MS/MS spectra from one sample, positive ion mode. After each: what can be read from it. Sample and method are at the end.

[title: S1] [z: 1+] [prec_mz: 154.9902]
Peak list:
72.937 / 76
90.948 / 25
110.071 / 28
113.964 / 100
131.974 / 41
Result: Likely inorganic or metal-containing ion. It comes off at 2.5 min.

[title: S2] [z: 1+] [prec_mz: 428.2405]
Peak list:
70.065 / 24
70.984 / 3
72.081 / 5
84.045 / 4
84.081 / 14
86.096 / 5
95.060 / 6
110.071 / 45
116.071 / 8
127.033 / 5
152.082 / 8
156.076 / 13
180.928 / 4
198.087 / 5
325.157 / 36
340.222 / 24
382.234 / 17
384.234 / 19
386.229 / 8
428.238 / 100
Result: Losses from the precursor: C2H2O to 386.229. Small ions: 156.076 C6H10N3O2+, 116.071 C5H10NO2+, 110.071 C5H8N3+, 95.060 C5H7N2+, 86.096 C5H12N+, 84.081 C5H10N+, 84.045 C4H6NO+, 72.081 C4H10N+, 70.065 C4H8N+. Commonly read as 110.071 (histidine immonium), 84.081 (lysine or pipecolate immonium), 70.065 (proline immonium), though other structures fit. Formula: undetermined. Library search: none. It comes off at 2.5 min.

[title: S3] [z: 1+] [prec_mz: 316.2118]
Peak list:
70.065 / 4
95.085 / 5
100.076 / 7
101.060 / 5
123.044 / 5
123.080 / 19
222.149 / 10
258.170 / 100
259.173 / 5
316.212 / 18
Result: Ion formula probably C16H30NO5+. It comes off at 2.5 min.
Assigned peaks: 316.212 = C16H30NO5+ (precursor); 258.170 = C13H24NO4+; 222.149 = C13H20NO2+; 123.080 = C8H11O+; 123.044 = C7H7O2+; 101.060 = C5H9O2+; 100.076 = C5H10NO+; 95.085 = C7H11+; 70.065 = C4H8N+

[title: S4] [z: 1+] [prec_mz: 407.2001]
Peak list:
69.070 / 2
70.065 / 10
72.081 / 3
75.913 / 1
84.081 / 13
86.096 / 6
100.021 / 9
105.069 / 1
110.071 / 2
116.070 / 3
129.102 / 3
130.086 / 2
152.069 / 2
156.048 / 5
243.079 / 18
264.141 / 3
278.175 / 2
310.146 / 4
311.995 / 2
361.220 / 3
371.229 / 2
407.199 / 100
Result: Small ions: 130.086 C6H12NO2+, 129.102 C6H13N2O+, 116.070 C5H10NO2+, 110.071 C5H8N3+, 105.069 C8H9+, 86.096 C5H12N+, 84.081 C5H10N+, 72.081 C4H10N+, 70.065 C4H8N+, 69.070 C5H9+. Commonly read as 86.096 (leucine or isoleucine immonium), 84.081 (lysine or pipecolate immonium), 70.065 (proline immonium), though other structures fit. Formula: undetermined. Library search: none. It comes off at 2.5 min.

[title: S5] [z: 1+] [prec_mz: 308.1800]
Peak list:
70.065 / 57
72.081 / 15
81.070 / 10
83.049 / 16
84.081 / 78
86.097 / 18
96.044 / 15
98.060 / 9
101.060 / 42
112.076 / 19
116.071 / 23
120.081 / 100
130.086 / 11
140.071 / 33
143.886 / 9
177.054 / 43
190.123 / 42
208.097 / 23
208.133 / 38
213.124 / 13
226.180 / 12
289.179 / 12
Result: Small ions: 130.086 C6H12NO2+, 120.081 C8H10N+, 116.071 C5H10NO2+, 112.076 C6H10NO+, 101.060 C5H9O2+, 98.060 C5H8NO+, 86.097 C5H12N+, 84.081 C5H10N+, 83.049 C5H7O+, 81.070 C6H9+, 72.081 C4H10N+, 70.065 C4H8N+. Commonly read as 120.081 (phenylalanine immonium), 86.097 (leucine or isoleucine immonium), 84.081 (lysine or pipecolate immonium), though other structures fit. Formula: undetermined. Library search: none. It comes off at 2.5 min.

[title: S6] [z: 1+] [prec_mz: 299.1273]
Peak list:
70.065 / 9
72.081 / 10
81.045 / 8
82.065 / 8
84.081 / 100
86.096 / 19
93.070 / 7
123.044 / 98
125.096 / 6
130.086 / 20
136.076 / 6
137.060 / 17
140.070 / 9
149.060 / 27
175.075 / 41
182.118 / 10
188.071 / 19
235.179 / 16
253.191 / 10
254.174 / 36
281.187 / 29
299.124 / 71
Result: Small ions: 136.076 C8H10NO+, 130.086 C6H12NO2+, 125.096 C8H13O+, 123.044 C7H7O2+, 93.070 C7H9+, 86.096 C5H12N+, 84.081 C5H10N+, 82.065 C5H8N+, 81.045 C4H5N2+, 72.081 C4H10N+, 70.065 C4H8N+. Commonly read as 86.096 (leucine or isoleucine immonium), 84.081 (lysine or pipecolate immonium), though other structures fit. Formula: undetermined. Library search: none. It comes off at 2.5 min.

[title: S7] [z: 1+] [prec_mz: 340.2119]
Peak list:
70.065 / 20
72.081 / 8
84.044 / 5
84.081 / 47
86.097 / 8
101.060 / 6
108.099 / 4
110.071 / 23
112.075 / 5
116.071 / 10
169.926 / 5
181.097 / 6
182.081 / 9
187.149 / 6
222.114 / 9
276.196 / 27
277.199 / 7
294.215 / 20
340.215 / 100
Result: Losses from the precursor: CH2O2 + H2O to 276.196. Small ions: 116.071 C5H10NO2+, 110.071 C5H8N3+, 101.060 C5H9O2+, 86.097 C5H12N+, 84.081 C5H10N+, 84.044 C4H6NO+, 72.081 C4H10N+, 70.065 C4H8N+. Commonly read as 110.071 (histidine immonium), 86.097 (leucine or isoleucine immonium), 84.081 (lysine or pipecolate immonium), though other structures fit. Formula: undetermined. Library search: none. It comes off at 2.4 min.

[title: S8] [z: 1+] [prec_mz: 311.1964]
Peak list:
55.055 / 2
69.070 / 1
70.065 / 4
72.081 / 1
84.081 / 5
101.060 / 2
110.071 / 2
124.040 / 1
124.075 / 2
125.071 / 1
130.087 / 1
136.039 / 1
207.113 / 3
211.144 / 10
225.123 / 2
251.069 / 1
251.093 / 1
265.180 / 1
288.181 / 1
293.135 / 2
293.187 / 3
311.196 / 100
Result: Ion formula probably C16H27N2O4+. This scan alone may not settle the call. It comes off at 2.4 min.
Assigned peaks: 311.196 = C16H27N2O4+ (precursor); 293.187 = C16H25N2O3+; 225.123 = C11H17N2O3+; 211.144 = C11H19N2O2+; 207.113 = C11H15N2O2+; 136.039 = C7H6NO2+; 130.087 = C6H12NO2+; 125.071 = C6H9N2O+; 124.075 = C7H10NO+; 124.040 = C6H6NO2+; 101.060 = C5H9O2+; 84.081 = C5H10N+; 72.081 = C4H10N+; 70.065 = C4H8N+; 69.070 = C5H9+; 55.055 = C4H7+

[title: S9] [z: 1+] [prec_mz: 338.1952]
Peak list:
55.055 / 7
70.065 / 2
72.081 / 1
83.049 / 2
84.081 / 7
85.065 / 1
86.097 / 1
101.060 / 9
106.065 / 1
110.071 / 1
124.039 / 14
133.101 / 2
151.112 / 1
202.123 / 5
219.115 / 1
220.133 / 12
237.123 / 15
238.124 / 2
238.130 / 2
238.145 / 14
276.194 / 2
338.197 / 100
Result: Ion formula probably C18H28NO5+. This scan alone may not settle the call. It comes off at 2.5 min.
Assigned peaks: 338.197 = C18H28NO5+ (precursor); 220.133 = C13H18NO2+; 202.123 = C13H16NO+; 151.112 = C10H15O+; 133.101 = C10H13+; 124.039 = C6H6NO2+; 106.065 = C7H8N+; 101.060 = C5H9O2+; 86.097 = C5H12N+; 85.065 = C5H9O+; 84.081 = C5H10N+; 83.049 = C5H7O+; 72.081 = C4H10N+; 70.065 = C4H8N+; 55.055 = C4H7+
Ranked candidates for C18H27NO5 [M+H]+: 0.14 Neosarranicine, CC=C(C)C(=O)OC1CCN2CCC(COC(=O)C(=CC)CO)C12; 0.06 3,6-tigloyloxy-7-hydroxytropane, CC=C(C)C(=O)OC1CC2C(O)C(OC(=O)C(C)=CC)C(C1)N2C; 0.80 not listed

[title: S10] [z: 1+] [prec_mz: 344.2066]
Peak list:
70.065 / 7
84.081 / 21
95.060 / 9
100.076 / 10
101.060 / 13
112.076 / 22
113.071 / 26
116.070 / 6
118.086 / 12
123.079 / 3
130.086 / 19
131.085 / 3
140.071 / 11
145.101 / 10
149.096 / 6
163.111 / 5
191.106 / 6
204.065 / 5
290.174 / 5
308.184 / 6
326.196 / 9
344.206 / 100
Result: Losses from the precursor: H2O to 326.196. Small ions: 140.071 C7H10NO2+, 131.085 C10H11+, 130.086 C6H12NO2+, 118.086 C5H12NO2+, 116.070 C5H10NO2+, 113.071 C5H9N2O+, 112.076 C6H10NO+, 101.060 C5H9O2+, 100.076 C5H10NO+, 95.060 C5H7N2+, 84.081 C5H10N+, 70.065 C4H8N+. Commonly read as 84.081 (lysine or pipecolate immonium), 70.065 (proline immonium), though other structures fit. Formula: undetermined. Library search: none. It comes off at 2.5 min.

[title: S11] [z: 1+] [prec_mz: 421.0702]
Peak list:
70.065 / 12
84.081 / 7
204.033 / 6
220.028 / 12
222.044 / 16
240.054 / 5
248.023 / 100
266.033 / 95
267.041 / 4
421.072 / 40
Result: Small ions: 84.081 C5H10N+, 70.065 C4H8N+. Candidate ion formulas, none certain: C18H17N2O8S+ 0.28. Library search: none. It comes off at 2.4 min.

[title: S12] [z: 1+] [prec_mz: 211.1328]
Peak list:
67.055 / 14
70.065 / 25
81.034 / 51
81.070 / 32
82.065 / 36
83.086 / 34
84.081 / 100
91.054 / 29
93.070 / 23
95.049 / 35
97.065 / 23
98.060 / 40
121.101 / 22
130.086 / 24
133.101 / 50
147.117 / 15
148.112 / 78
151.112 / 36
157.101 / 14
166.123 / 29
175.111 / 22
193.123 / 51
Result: Losses from the precursor: H2O to 193.123, 2 H2O to 175.111, C2H4O2 to 151.112, CH2O2 + H2O to 147.117. Small ions: 166.123 C10H16NO+, 151.112 C10H15O+, 148.112 C10H14N+, 147.117 C11H15+, 133.101 C10H13+, 121.101 C9H13+, 95.049 C6H7O+, 93.070 C7H9+, 91.054 C7H7+, 83.086 C6H11+, 81.070 C6H9+, 81.034 C5H5O+, 67.055 C5H7+. Commonly read as 91.054 (benzyl or tropylium), though other structures fit. Formula: undetermined. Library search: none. It comes off at 2.5 min.

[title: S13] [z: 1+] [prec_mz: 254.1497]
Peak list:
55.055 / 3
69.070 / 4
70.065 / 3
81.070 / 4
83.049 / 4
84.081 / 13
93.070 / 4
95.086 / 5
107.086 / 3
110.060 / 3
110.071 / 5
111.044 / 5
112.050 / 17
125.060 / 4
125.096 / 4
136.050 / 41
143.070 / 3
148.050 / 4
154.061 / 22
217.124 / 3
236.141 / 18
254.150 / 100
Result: Ion formula probably C12H20N3O3+. It comes off at 2.5 min.
Assigned peaks: 254.150 = C12H20N3O3+ (precursor); 154.061 = C6H8N3O2+; 143.070 = C7H11O3+; 136.050 = C6H6N3O+; 125.096 = C8H13O+; 125.060 = C7H9O2+; 112.050 = C4H6N3O+; 111.044 = C6H7O2+; 110.071 = C5H8N3+; 110.060 = C6H8NO+; 107.086 = C8H11+; 95.086 = C7H11+; 93.070 = C7H9+; 84.081 = C5H10N+; 83.049 = C5H7O+; 81.070 = C6H9+; 70.065 = C4H8N+; 69.070 = C5H9+; 55.055 = C4H7+

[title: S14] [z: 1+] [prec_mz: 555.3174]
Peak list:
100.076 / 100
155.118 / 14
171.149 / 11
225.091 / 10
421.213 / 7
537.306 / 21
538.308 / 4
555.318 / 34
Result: Ion formula probably C30H43N4O6+. This scan alone may not settle the call. It comes off at 2.5 min.
Assigned peaks: 555.318 = C30H43N4O6+ (precursor); 537.306 = C30H41N4O5+; 421.213 = C25H29N2O4+; 225.091 = C15H13O2+; 171.149 = C9H19N2O+; 155.118 = C8H15N2O+; 100.076 = C5H10NO+

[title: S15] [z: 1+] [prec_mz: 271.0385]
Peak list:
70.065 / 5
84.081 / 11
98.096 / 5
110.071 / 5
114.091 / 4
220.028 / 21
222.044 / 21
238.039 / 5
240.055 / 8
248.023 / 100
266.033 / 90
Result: Likely metal adduct ion. It comes off at 2.4 min.

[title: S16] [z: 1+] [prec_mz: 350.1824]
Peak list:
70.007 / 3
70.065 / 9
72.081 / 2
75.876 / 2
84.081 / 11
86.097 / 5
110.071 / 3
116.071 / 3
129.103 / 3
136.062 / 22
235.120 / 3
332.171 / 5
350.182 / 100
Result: Losses from the precursor: H2O to 332.171. Candidate ion formulas, none certain: C16H24N5O4+ 0.80. Top candidate: [M+H]+ of C16H23N5O4. Under C16H24N5O4+: assigned ions: 332.171 C16H22N5O3+, 235.120 C11H15N4O2+, 136.062 C5H6N5+, 129.103 C6H13N2O+, 116.071 C5H10NO2+, 110.071 C5H8N3+, 86.097 C5H12N+, 84.081 C5H10N+, 72.081 C4H10N+, 70.065 C4H8N+. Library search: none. It comes off at 2.4 min.

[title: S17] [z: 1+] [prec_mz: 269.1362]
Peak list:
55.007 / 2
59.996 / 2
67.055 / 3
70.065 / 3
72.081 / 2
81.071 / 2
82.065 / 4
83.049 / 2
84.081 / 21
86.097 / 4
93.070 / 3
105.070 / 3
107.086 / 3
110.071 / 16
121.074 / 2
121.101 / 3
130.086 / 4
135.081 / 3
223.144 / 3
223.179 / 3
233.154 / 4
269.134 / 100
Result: Small ions: 130.086 C6H12NO2+, 110.071 C5H8N3+, 107.086 C8H11+, 105.070 C8H9+, 93.070 C7H9+, 86.097 C5H12N+, 84.081 C5H10N+, 83.049 C5H7O+, 82.065 C5H8N+, 81.071 C6H9+, 72.081 C4H10N+, 70.065 C4H8N+, 67.055 C5H7+. Commonly read as 110.071 (histidine immonium), 86.097 (leucine or isoleucine immonium), 84.081 (lysine or pipecolate immonium), though other structures fit. Formula: undetermined. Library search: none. It comes off at 2.4 min.

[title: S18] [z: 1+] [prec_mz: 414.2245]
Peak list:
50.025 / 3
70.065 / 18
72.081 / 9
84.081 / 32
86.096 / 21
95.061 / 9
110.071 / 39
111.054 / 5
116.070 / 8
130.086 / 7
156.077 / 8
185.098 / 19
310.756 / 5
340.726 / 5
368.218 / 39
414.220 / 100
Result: Small ions: 156.077 C6H10N3O2+, 116.070 C5H10NO2+, 110.071 C5H8N3+, 95.061 C5H7N2+, 86.096 C5H12N+, 84.081 C5H10N+, 72.081 C4H10N+, 70.065 C4H8N+. Commonly read as 110.071 (histidine immonium), 86.096 (leucine or isoleucine immonium), 84.081 (lysine or pipecolate immonium), though other structures fit. Candidate ion formulas, none certain: C19H32N3O7+ 0.27; C20H36N3O2S2+ 0.24. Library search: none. It comes off at 2.5 min.

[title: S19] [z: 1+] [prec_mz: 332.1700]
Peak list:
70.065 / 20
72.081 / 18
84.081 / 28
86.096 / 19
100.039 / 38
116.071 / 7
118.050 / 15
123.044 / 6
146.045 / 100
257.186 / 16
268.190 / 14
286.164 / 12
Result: Likely formula C15H25NO7 ([M+H]+, ion C15H26NO7+). Class: Carboxylic acids and derivatives. It comes off at 2.5 min.
Assigned peaks: 286.164 = C14H24NO5+; 146.045 = C5H8NO4+; 123.044 = C7H7O2+; 118.050 = C4H8NO3+; 116.071 = C5H10NO2+; 100.039 = C4H6NO2+; 86.096 = C5H12N+; 84.081 = C5H10N+; 72.081 = C4H10N+; 70.065 = C4H8N+

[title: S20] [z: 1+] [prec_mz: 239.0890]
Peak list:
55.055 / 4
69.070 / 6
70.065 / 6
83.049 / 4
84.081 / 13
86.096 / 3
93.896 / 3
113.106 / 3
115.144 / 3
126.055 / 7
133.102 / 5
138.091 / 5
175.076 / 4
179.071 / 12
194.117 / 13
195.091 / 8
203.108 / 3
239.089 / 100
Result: Small ions: 86.096 C5H12N+, 84.081 C5H10N+, 83.049 C5H7O+, 70.065 C4H8N+, 69.070 C5H9+, 55.055 C4H7+. Commonly read as 86.096 (leucine or isoleucine immonium), 84.081 (lysine or pipecolate immonium), 70.065 (proline immonium), though other structures fit. Formula: undetermined. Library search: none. It comes off at 2.4 min.

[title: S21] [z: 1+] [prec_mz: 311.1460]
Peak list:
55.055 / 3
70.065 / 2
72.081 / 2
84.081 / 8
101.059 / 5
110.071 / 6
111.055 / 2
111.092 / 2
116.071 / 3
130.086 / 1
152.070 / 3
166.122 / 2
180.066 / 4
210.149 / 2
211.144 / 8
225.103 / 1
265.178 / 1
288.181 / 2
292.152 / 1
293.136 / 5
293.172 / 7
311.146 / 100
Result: Losses from the precursor: H2O to 293.136. Small ions: 130.086 C6H12NO2+, 116.071 C5H10NO2+, 111.092 C6H11N2+, 111.055 C5H7N2O+, 110.071 C5H8N3+, 84.081 C5H10N+, 72.081 C4H10N+, 70.065 C4H8N+, 55.055 C4H7+. Commonly read as 110.071 (histidine immonium), 84.081 (lysine or pipecolate immonium), 70.065 (proline immonium), though other structures fit. Formula: undetermined. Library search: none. It comes off at 2.5 min.

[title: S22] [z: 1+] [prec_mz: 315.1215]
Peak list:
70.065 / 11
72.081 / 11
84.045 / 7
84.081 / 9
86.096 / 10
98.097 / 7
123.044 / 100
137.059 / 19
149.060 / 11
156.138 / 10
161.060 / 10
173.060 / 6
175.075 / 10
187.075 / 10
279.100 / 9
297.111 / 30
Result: Losses from the precursor: H2O to 297.111. Small ions: 156.138 C9H18NO+, 123.044 C7H7O2+, 98.097 C6H12N+, 86.096 C5H12N+, 84.081 C5H10N+, 84.045 C4H6NO+, 72.081 C4H10N+, 70.065 C4H8N+. Candidate ion formulas, none certain: C13H20ClN4O3+ 0.15. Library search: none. It comes off at 2.4 min.

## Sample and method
Organism: Mus musculus
Instrument: Q Exactive
Sample metadata: material: stool; method: C18 reverse phase, positive mode, Q Exactive; strain: C57BL/6N; extract: methanol-water (1:1); treatment: MV; time: surgery; sleep: sleep deprivation; latitude and longitude as deposited: 42.06 N, 87.67 W
Project: ONR Primary - Stool
Keywords: sleep, GNPS, ONR, Stool, Metabolomics
Accession: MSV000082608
